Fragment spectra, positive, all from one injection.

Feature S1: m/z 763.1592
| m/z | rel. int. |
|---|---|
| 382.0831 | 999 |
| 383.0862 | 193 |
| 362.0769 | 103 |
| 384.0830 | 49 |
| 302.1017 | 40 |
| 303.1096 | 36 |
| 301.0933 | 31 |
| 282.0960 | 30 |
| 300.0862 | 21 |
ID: Likely celecoxib, Cc1ccc(-c2cc(C(F)(F)F)nn2-c2ccc(S(N)(=O)=O)cc2)cc1 or a close isomer (C17H14F3N3O2S, [2M+H]+). This ion alone may not settle the call. (p = 0.74). It comes off at 336 s.

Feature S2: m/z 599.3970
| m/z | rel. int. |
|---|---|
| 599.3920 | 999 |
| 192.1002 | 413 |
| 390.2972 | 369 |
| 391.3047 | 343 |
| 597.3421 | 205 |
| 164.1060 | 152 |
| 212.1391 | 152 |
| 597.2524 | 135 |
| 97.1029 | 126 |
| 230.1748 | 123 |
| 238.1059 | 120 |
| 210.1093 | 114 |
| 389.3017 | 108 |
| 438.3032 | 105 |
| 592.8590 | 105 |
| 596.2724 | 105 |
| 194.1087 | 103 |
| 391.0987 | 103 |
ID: No confident match or formula. It comes off at 338 s.

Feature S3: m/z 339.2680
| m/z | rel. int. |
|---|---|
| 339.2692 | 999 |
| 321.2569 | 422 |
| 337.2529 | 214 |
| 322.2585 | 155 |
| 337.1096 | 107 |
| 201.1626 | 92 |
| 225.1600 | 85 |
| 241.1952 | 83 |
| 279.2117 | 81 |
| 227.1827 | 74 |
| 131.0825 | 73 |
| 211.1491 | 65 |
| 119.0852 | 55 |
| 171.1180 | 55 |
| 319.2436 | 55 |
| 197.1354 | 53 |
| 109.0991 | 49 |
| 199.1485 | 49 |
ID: The ion is C24H35O+. It comes off at 331 s.

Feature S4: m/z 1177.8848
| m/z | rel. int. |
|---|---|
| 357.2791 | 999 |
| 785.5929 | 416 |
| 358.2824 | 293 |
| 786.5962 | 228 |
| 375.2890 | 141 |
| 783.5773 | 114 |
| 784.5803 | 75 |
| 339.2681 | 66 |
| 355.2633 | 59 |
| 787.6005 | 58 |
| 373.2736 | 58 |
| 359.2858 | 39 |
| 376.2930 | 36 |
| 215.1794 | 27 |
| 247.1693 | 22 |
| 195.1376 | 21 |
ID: Ion formula probably C71H122N2O9P+. This scan alone may not settle the call. (p = 0.76). It comes off at 332 s.
Peak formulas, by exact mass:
- m/z 375.2890 C24H39O3+
- m/z 373.2736 C24H37O3+
- m/z 357.2791 C24H37O2+
- m/z 355.2633 C24H35O2+
- m/z 339.2681 C24H35O+

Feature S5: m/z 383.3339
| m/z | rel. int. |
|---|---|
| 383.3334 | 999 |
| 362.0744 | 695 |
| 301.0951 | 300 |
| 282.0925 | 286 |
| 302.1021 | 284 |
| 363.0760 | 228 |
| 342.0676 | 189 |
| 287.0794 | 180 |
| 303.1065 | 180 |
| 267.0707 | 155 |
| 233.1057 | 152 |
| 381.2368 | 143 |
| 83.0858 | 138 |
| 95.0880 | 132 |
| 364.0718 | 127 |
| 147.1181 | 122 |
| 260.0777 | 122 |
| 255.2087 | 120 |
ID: Low-mass fragments fit 83.0858 C6H11+. It comes off at 339 s.

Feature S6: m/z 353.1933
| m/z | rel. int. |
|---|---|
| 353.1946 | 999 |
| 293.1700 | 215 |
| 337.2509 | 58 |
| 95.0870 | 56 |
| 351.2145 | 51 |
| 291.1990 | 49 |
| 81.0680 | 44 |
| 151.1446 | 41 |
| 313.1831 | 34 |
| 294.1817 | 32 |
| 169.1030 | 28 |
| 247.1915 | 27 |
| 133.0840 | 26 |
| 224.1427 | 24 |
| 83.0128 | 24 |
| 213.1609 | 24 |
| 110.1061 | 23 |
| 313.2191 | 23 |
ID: Ion formula probably C17H30NaO6+. It comes off at 342 s.

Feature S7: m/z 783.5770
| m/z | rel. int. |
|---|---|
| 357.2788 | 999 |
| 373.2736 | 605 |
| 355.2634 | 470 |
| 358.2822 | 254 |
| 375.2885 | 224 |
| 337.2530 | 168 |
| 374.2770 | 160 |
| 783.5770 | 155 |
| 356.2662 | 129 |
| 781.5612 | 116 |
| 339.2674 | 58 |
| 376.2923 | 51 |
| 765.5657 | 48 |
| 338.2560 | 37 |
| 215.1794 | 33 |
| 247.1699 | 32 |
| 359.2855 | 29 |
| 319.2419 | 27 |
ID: Tentatively CC(CCC(=O)O)C1CCC2C3C(O)CC4CC(OC(=O)CCC(C)C5CCC6C7C(O)CC8CC(O)CCC8(C)C7CC(O)C56C)CCC4(C)C3CCC12C or a related isomer (C48H78O8, [M+H]+). (p = 0.51). It comes off at 333 s.
Peak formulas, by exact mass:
- m/z 783.5770 precursor
- m/z 765.5657 C48H77O7+ loss of H2O
- m/z 375.2885 C24H39O3+
- m/z 373.2736 C24H37O3+
- m/z 357.2788 C24H37O2+
- m/z 355.2634 C24H35O2+
- m/z 339.2674 C24H35O+
- m/z 337.2530 C24H33O+
Structure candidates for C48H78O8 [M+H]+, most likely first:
- CC(CCC(=O)O)C1CCC2C3C(O)CC4CC(OC(=O)CCC(C)C5CCC6C7C(O)CC8CC(O)CCC8(C)C7CC(O)C56C)CCC4(C)C3CCC12C: 0.38
- CC(CCC(=O)OC1CCC2(C)C(C1)CC(O)C1C2CC(O)C2(C)C(C(C)CCC(=O)O)CCC12)C1CCC2C3CCC4CC(O)CCC4(C)C3CC(O)C12C: 0.10
- CC(CCC(=O)OC1CCC2(C)C(C1)CC(O)C1C2CC(O)C2(C)C(C(C)CCC(=O)O)CCC12)C1CCC2C3C(O)CC4CC(O)CCC4(C)C3CCC12C: 0.07
- other: 0.45

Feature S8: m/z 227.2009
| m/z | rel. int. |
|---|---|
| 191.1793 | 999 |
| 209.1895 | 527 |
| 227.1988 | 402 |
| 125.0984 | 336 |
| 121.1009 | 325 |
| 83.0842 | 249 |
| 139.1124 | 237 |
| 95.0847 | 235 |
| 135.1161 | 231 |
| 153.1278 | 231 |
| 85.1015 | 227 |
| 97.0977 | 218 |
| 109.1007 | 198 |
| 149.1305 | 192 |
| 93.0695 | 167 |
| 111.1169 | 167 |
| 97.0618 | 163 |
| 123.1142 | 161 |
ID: Tentatively delta-Tetradecalactone, CCCCCCCCCC1CCCC(=O)O1 or a related isomer (C14H26O2, [M+H]+). (p = 0.51). It comes off at 328 s.
Peak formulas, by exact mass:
- m/z 227.1988 precursor
- m/z 209.1895 C14H25O+ loss of H2O
- m/z 191.1793 C14H23+ loss of 2 H2O
- m/z 153.1278 C10H17O+ loss of C4H10O
- m/z 139.1124 C9H15O+ loss of C5H12O
- m/z 121.1009 C9H13+
- m/z 111.1169 C8H15+
- m/z 109.1007 C8H13+
- m/z 95.0847 C7H11+
- m/z 93.0695 C7H9+
- m/z 85.1015 C6H13+
Structure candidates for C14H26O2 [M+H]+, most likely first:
- delta-Tetradecalactone, CCCCCCCCCC1CCCC(=O)O1: 0.36
- gamma-Tetradecalactone, CCCCCCCCCCC1CCC(=O)O1: 0.07
- 8-heptyloxocan-2-one, CCCCCCCC1CCCCCC(=O)O1: 0.04
- other: 0.53

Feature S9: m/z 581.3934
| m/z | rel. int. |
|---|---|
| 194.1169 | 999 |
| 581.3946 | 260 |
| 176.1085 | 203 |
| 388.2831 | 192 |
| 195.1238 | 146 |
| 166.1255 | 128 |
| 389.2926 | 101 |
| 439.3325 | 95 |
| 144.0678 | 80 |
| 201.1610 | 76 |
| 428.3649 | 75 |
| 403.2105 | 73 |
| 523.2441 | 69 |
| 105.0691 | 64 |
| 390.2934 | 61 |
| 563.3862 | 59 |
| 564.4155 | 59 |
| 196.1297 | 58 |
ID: Low-mass fragments fit 105.0691 C8H9+. It comes off at 338 s.

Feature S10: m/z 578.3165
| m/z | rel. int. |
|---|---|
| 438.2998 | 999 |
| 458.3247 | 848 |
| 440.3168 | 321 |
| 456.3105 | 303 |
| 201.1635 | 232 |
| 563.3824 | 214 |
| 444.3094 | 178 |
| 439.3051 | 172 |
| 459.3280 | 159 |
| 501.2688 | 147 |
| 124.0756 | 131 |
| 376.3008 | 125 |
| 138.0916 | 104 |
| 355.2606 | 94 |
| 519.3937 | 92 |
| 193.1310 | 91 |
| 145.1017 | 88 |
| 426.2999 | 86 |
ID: Ion formula probably C27H48NO12+. This scan alone may not settle the call. It comes off at 343 s.

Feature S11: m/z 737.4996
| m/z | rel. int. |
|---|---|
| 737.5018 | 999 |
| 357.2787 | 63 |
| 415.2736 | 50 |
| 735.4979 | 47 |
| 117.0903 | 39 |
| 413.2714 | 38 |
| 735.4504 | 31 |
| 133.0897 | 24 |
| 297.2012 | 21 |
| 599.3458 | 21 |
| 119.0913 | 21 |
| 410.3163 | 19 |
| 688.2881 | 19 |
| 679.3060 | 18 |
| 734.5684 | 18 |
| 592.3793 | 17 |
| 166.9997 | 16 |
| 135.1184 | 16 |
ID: Ion formula probably C36H74NaO13+. This ion alone may not settle the call. It comes off at 340 s.

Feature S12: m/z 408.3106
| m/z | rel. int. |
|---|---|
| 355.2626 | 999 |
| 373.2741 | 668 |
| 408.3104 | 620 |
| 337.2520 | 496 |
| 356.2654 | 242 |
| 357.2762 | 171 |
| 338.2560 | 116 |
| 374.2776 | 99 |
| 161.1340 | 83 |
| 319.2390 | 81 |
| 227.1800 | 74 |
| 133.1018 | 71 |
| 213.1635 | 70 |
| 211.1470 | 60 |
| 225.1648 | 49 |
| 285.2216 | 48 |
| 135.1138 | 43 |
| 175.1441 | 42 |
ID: The ion is C24H42NO4+. This scan alone may not settle the call. (p = 0.97). It comes off at 333 s.
Peak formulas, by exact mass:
- m/z 408.3104 precursor
- m/z 373.2741 C24H37O3+ loss of H2O + NH3
- m/z 355.2626 C24H35O2+ loss of 2 H2O + NH3
- m/z 337.2520 C24H33O+ loss of H9NO3
- m/z 213.1635 C16H21+
- m/z 211.1470 C16H19+
- m/z 133.1018 C10H13+
Structure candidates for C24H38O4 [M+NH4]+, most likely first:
- 3a,7k-chenodeoxy-cholic-acid, CC(CCC(=O)O)C1CCC2C3C(=O)CC4CC(O)CCC4(C)C3CCC12C: 0.24
- 7alpha-hydroxy-3-oxo-5beta-cholan-24-oate, CC(CCC(=O)O)C1CCC2C3C(O)CC4CC(=O)CCC4(C)C3CCC12C: 0.19
- 12alpha-hydroxy-3-oxo-5beta-cholan-24-oate, CC(CCC(=O)O)C1CCC2C3CCC4CC(=O)CCC4(C)C3CC(O)C12C: 0.06
- CC(CCC(=O)O)C1CCC2C3CC(=O)C4CC(O)CCC4(C)C3CCC12C: 0.05
- 12-Ketolithocholic acid, CC(CCC(=O)O)C1CCC2C3CCC4CC(O)CCC4(C)C3CC(=O)C12C: 0.03
- other: 0.43

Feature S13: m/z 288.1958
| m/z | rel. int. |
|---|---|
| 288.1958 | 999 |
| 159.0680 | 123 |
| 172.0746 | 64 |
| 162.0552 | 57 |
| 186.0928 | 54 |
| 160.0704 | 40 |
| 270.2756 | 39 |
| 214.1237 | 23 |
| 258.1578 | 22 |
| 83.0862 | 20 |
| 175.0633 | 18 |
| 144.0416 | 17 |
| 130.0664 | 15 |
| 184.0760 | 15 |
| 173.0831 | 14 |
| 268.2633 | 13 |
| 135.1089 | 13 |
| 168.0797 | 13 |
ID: The ion is C18H26NO2+. This scan alone may not settle the call. (p = 0.90). It comes off at 337 s.
Peak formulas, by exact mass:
- m/z 288.1958 precursor
- m/z 175.0633 C10H9NO2+•
- m/z 173.0831 C11H11NO+•
- m/z 172.0746 C11H10NO+
- m/z 162.0552 C9H8NO2+
- m/z 159.0680 C10H9NO+•
- m/z 83.0862 C6H11+

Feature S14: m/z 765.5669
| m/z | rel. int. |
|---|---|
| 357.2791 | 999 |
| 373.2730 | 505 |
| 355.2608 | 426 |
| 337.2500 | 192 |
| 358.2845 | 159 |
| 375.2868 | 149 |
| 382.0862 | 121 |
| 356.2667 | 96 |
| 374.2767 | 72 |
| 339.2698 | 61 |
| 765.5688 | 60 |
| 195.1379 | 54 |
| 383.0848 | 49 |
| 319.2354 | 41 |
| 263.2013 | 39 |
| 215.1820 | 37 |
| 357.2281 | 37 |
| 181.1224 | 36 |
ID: Ion formula probably C48H77O7+. (p = 0.76). It comes off at 333 s.
Peak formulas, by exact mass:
- m/z 765.5688 precursor
- m/z 375.2868 C24H39O3+
- m/z 373.2730 C24H37O3+
- m/z 357.2791 C24H37O2+
- m/z 355.2608 C24H35O2+
- m/z 195.1379 C12H19O2+

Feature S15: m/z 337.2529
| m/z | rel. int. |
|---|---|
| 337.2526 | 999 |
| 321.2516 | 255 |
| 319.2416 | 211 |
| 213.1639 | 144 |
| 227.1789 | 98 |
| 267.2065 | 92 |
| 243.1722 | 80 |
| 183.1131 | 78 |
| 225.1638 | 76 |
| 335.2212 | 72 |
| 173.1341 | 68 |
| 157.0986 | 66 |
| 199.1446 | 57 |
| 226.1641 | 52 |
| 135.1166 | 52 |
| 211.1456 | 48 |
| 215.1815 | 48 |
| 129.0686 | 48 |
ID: Ion formula probably C24H33O+. This ion alone may not settle the call. It comes off at 333 s.

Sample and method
Species: Homo sapiens
MS platform: maXis impact HD
Extract: 90% ethanol-water
Material: stool (fecal swab)
Method: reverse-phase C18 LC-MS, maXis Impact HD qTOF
Title: American Gut Phase 1 - Metabolomics
Keywords: human, stool, fecal, metabolome
